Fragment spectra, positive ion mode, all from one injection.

{"spectrum": "S1", "precursor_mz": 309.2423, "charge_state": "1+", "mz": [277.216, 81.034, 67.054, 81.070, 93.070, 79.054, 55.055, 203.127, 309.244, 151.112, 95.049, 53.039, 69.070, 91.054, 107.085, 83.049, 95.086, 241.197, 161.133, 259.206, 133.101, 119.086, 105.070, 135.117, 249.220], "intensity": [100, 20, 15, 14, 10, 9, 9, 9, 9, 9, 8, 8, 7, 5, 5, 5, 3, 3, 3, 3, 3, 3, 2, 2, 2], "label": ["C18H29O2+ (loss of CH4O)", "C5H5O+", "C5H7+", "C6H9+", "C7H9+", "C6H7+", "C4H7+", "", "C19H33O3+ (precursor)", "C10H15O+", "C6H7O+", "C4H5+", "C5H9+", "C7H7+", "C8H11+", "C5H7O+", "", "", "", "", "", "", "", "", ""]}
Assignment: A weak lead: FA 18:3;O methyl ester, C19H32O3, [M+H]+. Retention 19.4 min.

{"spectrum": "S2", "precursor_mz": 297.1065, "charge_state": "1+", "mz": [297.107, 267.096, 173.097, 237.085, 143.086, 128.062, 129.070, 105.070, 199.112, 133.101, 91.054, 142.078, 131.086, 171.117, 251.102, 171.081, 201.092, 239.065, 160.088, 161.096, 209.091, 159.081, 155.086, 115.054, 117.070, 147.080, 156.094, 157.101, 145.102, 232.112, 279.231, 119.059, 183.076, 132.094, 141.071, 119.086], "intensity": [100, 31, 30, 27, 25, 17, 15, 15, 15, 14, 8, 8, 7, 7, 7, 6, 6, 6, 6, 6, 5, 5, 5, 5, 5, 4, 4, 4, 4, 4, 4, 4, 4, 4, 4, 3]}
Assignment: Best ion formula, uncertain: C16H20ClO3+. What was isolated is the M+2 isotope of that ion. Retention 18.1 min.

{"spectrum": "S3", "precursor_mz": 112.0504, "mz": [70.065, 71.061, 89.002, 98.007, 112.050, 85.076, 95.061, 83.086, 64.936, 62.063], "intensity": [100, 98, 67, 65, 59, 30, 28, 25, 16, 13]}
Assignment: Best ion formula, uncertain: C4H6N3O+. Retention 20.2 min.

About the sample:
Organism or sample type: Camellia sinensis
Acquired on: Thermo Q-Exactive Focus
Material: dark tea leaves
Factory: Yunnan Menghai Tea Factory
Time: 6 years storage
Treatment: Pu-erh tea
Study: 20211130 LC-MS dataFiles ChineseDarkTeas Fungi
